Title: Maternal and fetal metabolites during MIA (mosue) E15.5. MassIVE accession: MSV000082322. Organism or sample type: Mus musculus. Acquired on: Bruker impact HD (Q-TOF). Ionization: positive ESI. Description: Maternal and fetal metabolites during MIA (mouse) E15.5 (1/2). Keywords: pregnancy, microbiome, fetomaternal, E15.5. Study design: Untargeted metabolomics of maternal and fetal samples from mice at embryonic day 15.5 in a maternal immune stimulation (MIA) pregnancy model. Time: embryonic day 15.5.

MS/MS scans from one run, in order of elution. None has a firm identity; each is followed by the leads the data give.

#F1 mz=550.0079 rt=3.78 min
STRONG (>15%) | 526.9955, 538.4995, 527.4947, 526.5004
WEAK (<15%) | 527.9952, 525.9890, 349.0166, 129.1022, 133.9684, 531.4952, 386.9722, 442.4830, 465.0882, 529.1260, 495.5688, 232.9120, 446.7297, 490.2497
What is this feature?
No confident formula. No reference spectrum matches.

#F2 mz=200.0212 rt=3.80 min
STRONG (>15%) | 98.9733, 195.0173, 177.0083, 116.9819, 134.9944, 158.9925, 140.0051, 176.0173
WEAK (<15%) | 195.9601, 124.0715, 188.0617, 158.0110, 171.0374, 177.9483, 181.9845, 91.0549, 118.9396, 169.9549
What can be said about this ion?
Likely calcium adduct ion: CaC6H10NO4+.

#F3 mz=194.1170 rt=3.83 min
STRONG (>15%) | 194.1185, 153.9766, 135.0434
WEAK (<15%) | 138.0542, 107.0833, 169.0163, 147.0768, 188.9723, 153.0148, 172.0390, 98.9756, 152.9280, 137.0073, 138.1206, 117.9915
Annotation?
Precursor loses C4H8 to 138.0542, C3H9N to 135.0434. No confident formula. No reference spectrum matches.

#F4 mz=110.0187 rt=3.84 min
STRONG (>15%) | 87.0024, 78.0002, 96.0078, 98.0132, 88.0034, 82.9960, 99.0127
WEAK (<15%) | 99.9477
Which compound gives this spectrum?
Likely magnesium adduct ion: MgC2H7O2Na+.

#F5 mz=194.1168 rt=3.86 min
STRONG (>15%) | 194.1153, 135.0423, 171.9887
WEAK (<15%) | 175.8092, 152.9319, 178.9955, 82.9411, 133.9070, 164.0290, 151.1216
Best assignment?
Ion formula probably C11H16NO2+.

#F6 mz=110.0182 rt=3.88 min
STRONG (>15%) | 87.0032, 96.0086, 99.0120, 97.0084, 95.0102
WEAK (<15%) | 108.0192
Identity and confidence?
Likely magnesium adduct ion: MgC2H7O2Na+.

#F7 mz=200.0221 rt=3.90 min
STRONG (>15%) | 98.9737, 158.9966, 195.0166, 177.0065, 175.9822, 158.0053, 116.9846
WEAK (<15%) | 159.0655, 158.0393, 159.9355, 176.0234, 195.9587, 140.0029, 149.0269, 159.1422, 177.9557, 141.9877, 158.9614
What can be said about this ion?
Likely calcium adduct ion: CaC6H10NO4+.

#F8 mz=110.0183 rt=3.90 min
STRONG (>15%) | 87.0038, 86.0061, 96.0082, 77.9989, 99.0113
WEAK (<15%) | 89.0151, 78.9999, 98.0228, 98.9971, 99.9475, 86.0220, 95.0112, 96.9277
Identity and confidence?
Likely magnesium adduct ion: MgC2H7O2Na+.

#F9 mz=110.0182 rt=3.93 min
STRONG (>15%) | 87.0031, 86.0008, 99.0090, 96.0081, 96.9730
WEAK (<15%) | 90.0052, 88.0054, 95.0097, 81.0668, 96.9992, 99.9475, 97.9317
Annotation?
Likely magnesium adduct ion: MgC2H7O2Na+.

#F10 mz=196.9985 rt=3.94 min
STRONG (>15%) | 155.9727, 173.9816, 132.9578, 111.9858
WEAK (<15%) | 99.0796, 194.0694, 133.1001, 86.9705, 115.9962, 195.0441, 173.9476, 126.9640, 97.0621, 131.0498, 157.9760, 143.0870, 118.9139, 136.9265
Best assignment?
Likely inorganic or metal-containing ion.

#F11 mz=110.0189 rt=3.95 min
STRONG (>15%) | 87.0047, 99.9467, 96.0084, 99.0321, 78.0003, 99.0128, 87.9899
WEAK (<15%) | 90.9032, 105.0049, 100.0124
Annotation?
Likely magnesium adduct ion: MgC2H7O2Na+.

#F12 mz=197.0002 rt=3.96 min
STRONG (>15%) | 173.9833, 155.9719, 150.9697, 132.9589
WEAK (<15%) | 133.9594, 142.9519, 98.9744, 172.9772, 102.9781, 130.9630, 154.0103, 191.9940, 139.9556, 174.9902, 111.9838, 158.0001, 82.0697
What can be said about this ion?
Likely inorganic or metal-containing ion.

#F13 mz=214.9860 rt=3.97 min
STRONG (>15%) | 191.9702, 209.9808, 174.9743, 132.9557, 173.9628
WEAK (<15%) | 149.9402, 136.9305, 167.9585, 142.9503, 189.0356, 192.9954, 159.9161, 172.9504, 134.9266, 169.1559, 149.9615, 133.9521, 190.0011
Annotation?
Likely inorganic or metal-containing ion. A better scan would help confirm this.

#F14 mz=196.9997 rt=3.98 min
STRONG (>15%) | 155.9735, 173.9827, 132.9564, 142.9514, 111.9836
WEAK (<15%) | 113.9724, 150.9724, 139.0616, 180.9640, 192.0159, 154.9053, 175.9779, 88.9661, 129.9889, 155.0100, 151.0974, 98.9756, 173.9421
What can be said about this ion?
Likely inorganic or metal-containing ion.

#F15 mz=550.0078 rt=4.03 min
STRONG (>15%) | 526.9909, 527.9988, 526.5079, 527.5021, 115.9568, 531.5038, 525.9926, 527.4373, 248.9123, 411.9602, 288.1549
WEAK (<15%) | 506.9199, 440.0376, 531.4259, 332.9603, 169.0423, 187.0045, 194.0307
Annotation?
No confident formula. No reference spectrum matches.

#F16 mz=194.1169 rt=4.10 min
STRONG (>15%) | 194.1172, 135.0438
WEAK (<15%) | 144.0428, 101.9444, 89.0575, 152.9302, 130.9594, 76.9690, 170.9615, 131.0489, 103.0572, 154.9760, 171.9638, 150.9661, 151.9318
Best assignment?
Ion formula probably C11H16NO2+.

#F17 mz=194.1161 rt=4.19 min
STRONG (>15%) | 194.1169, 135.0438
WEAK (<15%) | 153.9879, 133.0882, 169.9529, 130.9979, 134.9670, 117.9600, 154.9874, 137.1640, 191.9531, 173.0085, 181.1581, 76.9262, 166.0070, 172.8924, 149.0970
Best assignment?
Ion formula probably C11H16NO2+. A better scan would help confirm this.

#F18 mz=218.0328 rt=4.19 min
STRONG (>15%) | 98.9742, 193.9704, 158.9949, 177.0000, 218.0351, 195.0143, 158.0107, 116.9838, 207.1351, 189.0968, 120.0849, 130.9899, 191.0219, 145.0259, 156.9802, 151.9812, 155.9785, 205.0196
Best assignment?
Precursor loses HCN to 191.0219, C2H4O2 to 158.0107. No confident formula. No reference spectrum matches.

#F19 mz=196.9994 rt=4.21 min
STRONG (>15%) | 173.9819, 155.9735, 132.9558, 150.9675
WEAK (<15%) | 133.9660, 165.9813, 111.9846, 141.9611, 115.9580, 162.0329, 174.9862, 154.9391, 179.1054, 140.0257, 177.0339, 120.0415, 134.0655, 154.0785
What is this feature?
Likely inorganic or metal-containing ion.

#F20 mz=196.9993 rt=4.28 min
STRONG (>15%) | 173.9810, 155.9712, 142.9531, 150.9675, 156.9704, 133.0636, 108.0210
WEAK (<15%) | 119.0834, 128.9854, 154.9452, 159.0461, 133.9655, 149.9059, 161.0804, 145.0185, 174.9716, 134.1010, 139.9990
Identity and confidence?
Likely inorganic or metal-containing ion. A better scan would help confirm this.

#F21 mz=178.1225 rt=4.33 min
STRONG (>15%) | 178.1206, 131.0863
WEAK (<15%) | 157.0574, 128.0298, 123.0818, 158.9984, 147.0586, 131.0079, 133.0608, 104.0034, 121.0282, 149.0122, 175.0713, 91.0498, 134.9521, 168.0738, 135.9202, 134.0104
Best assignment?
Ion formula probably C11H16NO+.

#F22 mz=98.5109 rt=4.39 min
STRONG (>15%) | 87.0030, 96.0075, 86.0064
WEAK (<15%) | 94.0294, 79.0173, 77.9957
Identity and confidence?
No confident formula. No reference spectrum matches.

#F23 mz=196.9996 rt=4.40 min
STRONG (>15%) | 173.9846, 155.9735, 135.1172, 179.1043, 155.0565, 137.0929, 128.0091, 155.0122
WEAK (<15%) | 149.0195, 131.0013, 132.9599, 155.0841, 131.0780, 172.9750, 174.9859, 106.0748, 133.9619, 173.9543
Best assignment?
Likely inorganic or metal-containing ion. A better scan would help confirm this.

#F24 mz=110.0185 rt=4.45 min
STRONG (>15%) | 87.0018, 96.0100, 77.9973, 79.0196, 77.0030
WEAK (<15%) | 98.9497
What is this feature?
Likely magnesium adduct ion: MgC2H7O2Na+. A better scan would help confirm this.

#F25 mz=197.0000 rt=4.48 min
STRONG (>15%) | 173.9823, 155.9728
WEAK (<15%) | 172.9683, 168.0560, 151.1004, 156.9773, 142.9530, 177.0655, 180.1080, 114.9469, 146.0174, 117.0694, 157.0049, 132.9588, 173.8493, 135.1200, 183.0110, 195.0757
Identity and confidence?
Likely inorganic or metal-containing ion.
